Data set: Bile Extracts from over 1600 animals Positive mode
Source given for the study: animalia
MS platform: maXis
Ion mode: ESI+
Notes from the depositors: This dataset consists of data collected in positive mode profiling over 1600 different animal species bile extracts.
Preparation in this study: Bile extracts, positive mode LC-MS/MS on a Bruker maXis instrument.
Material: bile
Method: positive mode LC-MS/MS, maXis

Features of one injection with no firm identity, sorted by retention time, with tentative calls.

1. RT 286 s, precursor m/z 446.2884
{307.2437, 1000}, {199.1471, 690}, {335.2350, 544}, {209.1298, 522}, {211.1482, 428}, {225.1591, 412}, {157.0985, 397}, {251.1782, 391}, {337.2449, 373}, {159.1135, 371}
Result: Tentative composition C26H40NO5+. (p = 0.54).
Fragment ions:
- 335.2350 = C24H31O+
- 307.2437 = C23H31+
- 251.1782 = C19H23+
- 211.1482 = C16H19+
- 199.1471 = C15H19+

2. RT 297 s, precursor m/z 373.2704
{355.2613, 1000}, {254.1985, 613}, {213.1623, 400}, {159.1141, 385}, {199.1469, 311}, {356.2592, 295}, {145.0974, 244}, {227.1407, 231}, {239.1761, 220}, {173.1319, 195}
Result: Tentative composition C24H37O3+.

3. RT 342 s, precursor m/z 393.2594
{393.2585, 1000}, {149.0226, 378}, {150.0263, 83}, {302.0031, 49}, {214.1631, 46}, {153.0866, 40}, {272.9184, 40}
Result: Composition C21H38NaO5+; not identified further. This ion alone may not settle the call.

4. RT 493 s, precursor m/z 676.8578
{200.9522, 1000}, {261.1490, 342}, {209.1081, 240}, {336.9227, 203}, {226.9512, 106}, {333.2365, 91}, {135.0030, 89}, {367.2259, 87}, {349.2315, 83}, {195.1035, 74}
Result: Likely inorganic or metal-containing ion. A better scan would help confirm this. (p = 0.78)

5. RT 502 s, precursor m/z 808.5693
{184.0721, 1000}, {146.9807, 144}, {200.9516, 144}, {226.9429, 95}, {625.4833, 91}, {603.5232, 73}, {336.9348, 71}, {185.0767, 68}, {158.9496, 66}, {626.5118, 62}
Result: Tentative composition C42H83NO11P+. Class: Glycerophospholipids. (p = 0.66).
Fragment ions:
- 184.0721 = C5H15NO4P+
Candidates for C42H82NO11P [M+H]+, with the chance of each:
- CCCCCCCCCCCCCCCC(=O)OCC(COP(=O)([O-])OCC[N+](C)(C)C)OC(=O)CCCCCCCC1OOC(CCCCCCCC)O1, p=0.47
- other, p=0.53

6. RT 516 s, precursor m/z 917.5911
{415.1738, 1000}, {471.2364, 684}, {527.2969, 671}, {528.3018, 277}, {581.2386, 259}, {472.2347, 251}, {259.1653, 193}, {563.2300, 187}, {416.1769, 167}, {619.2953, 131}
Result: Tentative composition C53H84NNaO8P+. What was isolated is the M+1 isotope of that ion.

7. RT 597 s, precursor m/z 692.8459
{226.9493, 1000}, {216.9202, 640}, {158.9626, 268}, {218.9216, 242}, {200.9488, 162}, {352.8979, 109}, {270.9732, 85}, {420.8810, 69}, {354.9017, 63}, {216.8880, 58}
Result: Likely inorganic or metal-containing ion. (p = 0.80)

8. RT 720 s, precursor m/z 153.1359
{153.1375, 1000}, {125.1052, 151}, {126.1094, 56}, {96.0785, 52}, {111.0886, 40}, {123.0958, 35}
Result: Neutral losses: C2H4 to 125.1052, C3H6 to 111.0886.
